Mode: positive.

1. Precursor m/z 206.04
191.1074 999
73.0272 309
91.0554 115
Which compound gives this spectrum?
Likely inorganic or metal-containing ion. This scan alone may not settle the call. Retention time: 12.2 min.

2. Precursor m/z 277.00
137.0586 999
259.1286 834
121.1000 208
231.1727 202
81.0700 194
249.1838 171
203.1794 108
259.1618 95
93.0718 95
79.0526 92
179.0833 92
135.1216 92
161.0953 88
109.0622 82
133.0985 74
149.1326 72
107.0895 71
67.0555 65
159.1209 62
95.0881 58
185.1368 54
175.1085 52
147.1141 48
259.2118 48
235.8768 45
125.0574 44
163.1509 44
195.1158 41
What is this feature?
Unknown. Retention time: 12.2 min.

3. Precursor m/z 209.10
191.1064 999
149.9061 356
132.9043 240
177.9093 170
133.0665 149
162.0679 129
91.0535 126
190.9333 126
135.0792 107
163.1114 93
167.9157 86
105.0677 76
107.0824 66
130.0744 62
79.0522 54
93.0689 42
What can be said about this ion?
Likely inorganic or metal-containing ion. This scan alone may not settle the call. Retention time: 12.2 min.

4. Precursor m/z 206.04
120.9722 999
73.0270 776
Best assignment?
Likely inorganic or metal-containing ion. This scan alone may not settle the call. Retention time: 12.1 min.

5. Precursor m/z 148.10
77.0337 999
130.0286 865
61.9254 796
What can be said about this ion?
Likely inorganic or metal-containing ion. This scan alone may not settle the call. Retention time: 12.1 min.

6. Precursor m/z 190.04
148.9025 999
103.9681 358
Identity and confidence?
Likely inorganic or metal-containing ion. This scan alone may not settle the call. Retention time: 12.1 min.

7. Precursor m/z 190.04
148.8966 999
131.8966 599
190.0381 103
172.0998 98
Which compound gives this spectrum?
Likely inorganic or metal-containing ion. This scan alone may not settle the call. Retention time: 12.2 min.

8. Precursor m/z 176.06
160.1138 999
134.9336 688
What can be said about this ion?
Likely inorganic or metal-containing ion. This scan alone may not settle the call. Retention time: 12.2 min.

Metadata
Organism: Mus musculus
Acquired on: ABI Sciex 5600 TripleTOF
Material: serum
Treatment: none (chow diet)
Genotype: Ahr knockout (Ahr-/-)
Run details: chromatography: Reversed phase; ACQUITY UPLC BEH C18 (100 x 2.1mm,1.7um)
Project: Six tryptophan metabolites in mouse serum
